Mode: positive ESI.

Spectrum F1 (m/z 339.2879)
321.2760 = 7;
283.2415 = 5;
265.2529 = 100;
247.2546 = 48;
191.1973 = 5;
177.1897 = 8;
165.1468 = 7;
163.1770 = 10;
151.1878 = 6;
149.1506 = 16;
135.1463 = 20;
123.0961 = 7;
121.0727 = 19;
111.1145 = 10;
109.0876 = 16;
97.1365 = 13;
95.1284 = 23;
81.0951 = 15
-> Likely formula C21H38O3 ([M+H]+, ion C21H39O3+). Much of the strong signal is not assigned to this ion. Eluted at 23.2 min.

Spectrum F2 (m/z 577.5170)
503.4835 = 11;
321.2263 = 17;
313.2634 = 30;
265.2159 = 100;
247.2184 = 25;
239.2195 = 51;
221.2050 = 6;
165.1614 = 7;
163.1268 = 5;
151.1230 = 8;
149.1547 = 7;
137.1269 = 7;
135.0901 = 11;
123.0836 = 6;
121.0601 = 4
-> Tentative composition C37H69O4+. Eluted at 23.1 min.

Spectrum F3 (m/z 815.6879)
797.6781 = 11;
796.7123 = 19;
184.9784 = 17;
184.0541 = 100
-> Tentative composition C47H94N2O6P+. The selected precursor is its M+2 isotope peak. Eluted at 22.9 min.

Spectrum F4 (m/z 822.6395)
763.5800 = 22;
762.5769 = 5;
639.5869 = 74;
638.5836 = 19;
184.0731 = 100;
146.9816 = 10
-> A weak lead: PC O-40:5, C48H88NO7P, [M+H]+. Estimated probability 0.56. Eluted at 22.6 min.
Assigned peaks: 184.0731 = C5H15NO4P+ | 639.5869 = C47H75+ | 762.5769 = C45H81NO6P+

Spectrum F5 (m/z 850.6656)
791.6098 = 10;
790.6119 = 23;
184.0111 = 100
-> Tentative composition C50H93NO7P+. This scan alone may not settle the call. Much of the strong signal is not assigned to this ion. Eluted at 22.9 min.

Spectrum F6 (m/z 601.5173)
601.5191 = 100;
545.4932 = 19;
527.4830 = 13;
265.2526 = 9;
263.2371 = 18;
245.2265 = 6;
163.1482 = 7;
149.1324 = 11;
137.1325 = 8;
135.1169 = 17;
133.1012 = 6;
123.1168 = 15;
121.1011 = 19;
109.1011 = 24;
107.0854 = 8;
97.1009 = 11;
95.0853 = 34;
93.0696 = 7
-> Tentative composition C39H69O4+. Estimated probability 0.85. Eluted at 22.3 min.
Assigned peaks: 93.0696 = C7H9+ | 95.0853 = C7H11+ | 97.1009 = C7H13+ | 107.0854 = C8H11+ | 109.1011 = C8H13+ | 121.1011 = C9H13+ | 123.1168 = C9H15+ | 133.1012 = C10H13+ | 135.1169 = C10H15+ | 137.1325 = C10H17+ | 149.1324 = C11H17+ | 163.1482 = C12H19+ | 245.2265 = C18H29+ | 263.2371 = C18H31O+ | 265.2526 = C18H33O+ | 527.4830 = C36H63O2+ | 545.4932 = C36H65O3+ | 601.5191 = precursor

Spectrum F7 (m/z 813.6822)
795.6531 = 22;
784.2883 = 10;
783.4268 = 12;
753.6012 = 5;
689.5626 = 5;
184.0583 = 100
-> Tentative composition C47H94N2O6P+. This scan alone may not settle the call. Much of the strong signal is not assigned to this ion. Eluted at 23.7 min.

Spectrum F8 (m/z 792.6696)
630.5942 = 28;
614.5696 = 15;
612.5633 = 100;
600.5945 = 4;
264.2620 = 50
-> A weak lead: HexCer 42:2;O2, C48H91NO8, [M+H-H2O]+. This scan alone may not settle the call. Estimated probability 0.65. Eluted at 23.3 min.
Assigned peaks: 600.5945 = C37H78NO4+ | 612.5633 = C45H72+•

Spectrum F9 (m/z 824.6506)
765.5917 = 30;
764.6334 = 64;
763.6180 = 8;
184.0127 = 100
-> Likely formula C48H90NO7P ([M+H]+, ion C48H91NO7P+). Likely class: Glycerophospholipids. This scan alone may not settle the call. Estimated probability 0.86. Eluted at 22.4 min.
Assigned peaks: 764.6334 = C46H87NO5P+

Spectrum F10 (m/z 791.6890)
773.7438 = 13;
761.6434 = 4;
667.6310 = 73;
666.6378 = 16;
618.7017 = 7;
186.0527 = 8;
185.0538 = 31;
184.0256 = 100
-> Tentative composition C45H94N2O6P+. The selected precursor is its M+2 isotope peak. Eluted at 23.5 min.

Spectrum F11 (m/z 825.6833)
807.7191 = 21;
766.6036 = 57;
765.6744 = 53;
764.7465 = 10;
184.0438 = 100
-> Probably SM 43:3;O2, C48H93N2O6P, as [M+H]+. This scan alone may not settle the call. Estimated probability 0.75. Eluted at 22.7 min.

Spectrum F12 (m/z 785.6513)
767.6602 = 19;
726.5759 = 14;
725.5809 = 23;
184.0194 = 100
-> Tentative composition C45H90N2O6P+. This scan alone may not settle the call. Eluted at 22.4 min.

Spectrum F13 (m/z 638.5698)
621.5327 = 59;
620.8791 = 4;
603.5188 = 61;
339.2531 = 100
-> Likely inorganic or metal-containing ion. Estimated probability 0.80. Eluted at 23.2 min.

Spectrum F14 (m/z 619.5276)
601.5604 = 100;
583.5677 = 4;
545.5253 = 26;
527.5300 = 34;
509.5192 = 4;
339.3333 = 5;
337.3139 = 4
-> Likely inorganic or metal-containing ion. Estimated probability 0.80. Eluted at 22.4 min.

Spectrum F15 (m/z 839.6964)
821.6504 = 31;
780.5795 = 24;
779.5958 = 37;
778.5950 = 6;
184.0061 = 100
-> A weak lead: SM 44:3;O2, C49H95N2O6P, [M+H]+. This scan alone may not settle the call. Estimated probability 0.68. Eluted at 23.1 min.

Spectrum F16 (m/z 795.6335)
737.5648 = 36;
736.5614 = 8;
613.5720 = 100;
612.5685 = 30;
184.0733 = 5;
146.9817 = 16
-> Likely formula C44H89N2O6P ([M+Na]+, ion C44H89N2NaO6P+). Estimated probability 0.75. Eluted at 22.5 min.
Assigned peaks: 146.9817 = C2H5NaO4P+ | 736.5614 = C41H80NNaO6P+

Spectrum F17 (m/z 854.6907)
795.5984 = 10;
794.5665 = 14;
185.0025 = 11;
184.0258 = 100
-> Tentative composition C50H95NO7P+. The selected precursor is its M+2 isotope peak. Eluted at 23.8 min.

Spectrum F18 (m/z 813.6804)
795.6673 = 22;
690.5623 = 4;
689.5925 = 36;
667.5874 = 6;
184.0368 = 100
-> Probably SM 42:2;O2, C47H93N2O6P, as [M+H]+. This scan alone may not settle the call. Estimated probability 0.74. Eluted at 22.7 min.
Assigned peaks: 184.0368 = C4H11NO5P+ | 689.5925 = C39H82N2O5P+

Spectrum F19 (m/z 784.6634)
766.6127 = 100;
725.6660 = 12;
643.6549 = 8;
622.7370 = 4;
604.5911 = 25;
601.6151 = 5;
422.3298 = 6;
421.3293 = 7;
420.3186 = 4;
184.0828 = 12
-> Tentative composition C46H90NO8+. Much of the strong signal is not assigned to this ion. Eluted at 23.4 min.

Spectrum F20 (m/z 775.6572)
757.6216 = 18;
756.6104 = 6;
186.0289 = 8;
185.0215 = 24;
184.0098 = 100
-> Tentative composition C44H90N2O6P+. The selected precursor is its M+2 isotope peak. Eluted at 22.5 min.

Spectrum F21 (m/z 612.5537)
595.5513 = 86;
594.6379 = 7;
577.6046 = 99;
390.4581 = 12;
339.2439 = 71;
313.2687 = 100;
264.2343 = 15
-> Tentative composition C37H74NO5+. Eluted at 23.1 min.

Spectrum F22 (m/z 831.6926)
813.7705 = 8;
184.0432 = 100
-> Likely formula C47H95N2O7P ([M+H]+, ion C47H96N2O7P+). This scan alone may not settle the call. Estimated probability 0.78. Eluted at 22.4 min.

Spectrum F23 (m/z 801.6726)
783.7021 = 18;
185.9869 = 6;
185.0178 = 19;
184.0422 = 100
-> Tentative composition C46H92N2O6P+. The selected precursor is its M+2 isotope peak. Eluted at 22.8 min.

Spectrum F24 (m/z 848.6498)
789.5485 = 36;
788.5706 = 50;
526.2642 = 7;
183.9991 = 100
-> Tentative composition C50H91NO7P+. This scan alone may not settle the call. Eluted at 22.5 min.

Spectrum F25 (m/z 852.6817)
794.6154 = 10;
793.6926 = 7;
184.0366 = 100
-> Likely formula C50H94NO7P ([M+H]+, ion C50H95NO7P+). Likely class: Glycerophospholipids. This scan alone may not settle the call. Estimated probability 0.92. Eluted at 23.7 min.
Assigned peaks: 184.0366 = C4H11NO5P+ | 794.6154 = C47H87O7P+•

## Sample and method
Organism or sample type: Homo sapiens
Extract: modified Folch chloroform/methanol
Method: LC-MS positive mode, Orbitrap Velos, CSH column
Material: plasma
Project: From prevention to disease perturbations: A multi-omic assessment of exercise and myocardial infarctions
